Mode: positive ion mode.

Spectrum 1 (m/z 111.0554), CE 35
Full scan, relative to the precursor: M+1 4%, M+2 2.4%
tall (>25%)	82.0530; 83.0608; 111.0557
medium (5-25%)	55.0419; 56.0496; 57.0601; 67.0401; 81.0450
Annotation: Likely Imidazole-4-acetaldehyde, O=CCc1c[nH]cn1 (C5H6N2O, [M+H]+). Class: Azoles. Observed at 6.5 min.
Annotated peaks: 111.0557 C5H7N2O+ (precursor); 83.0608 C4H7N2+ (CO lost); 81.0450 C4H5N2+ (CH2O lost); 56.0496 C3H6N+ (C2HNO lost)
Possible structures for C5H6N2O [M+H]+ (probability): 0.82 Imidazole-4-acetaldehyde, O=CCc1c[nH]cn1; 0.18 other

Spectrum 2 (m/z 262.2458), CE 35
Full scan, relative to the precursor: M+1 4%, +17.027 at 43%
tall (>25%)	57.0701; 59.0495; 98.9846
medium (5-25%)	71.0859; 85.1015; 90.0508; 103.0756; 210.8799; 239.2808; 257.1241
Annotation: [M+H]+ of C15H32O3; a weak lead is 1-[2-(2-methoxyethoxy)ethoxy]decane, CCCCCCCCCCOCCOCCOC or something close to it. Class: Organooxygen compounds. What was isolated is the M+1 isotope of that ion. Observed at 6.5 min.

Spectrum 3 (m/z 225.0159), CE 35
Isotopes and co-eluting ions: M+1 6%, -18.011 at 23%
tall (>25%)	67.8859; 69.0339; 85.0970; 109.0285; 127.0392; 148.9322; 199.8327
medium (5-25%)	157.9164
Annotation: Tentative composition C6H10O7P+. Observed at 6.5 min.
Annotated peaks: 127.0392 C6H7O3+ (H3PO4 lost); 109.0285 C6H5O2+; 69.0339 C4H5O+
Possible structures (probability): 0.20 O=C1C=CC(C(O)COP(=O)(O)O)O1 as [M+H]+; 0.08 O=C1C(CO)=CC(O)C1OP(=O)(O)O as [M+H]+; 0.06 Glucose 6-phosphate, O=CC(O)C(O)C(O)C(O)COP(=O)(O)O as [M+H-2H2O]+; 0.66 other

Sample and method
Organism: Vibrio cholerae
Mass spectrometer: Thermo Fusion Orbitrap
Study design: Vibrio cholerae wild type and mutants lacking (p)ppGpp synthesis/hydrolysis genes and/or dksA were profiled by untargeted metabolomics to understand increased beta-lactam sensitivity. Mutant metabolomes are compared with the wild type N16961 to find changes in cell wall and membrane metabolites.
Material: bacterial cells
Method: hilic pos
Strain: N16961 background
Data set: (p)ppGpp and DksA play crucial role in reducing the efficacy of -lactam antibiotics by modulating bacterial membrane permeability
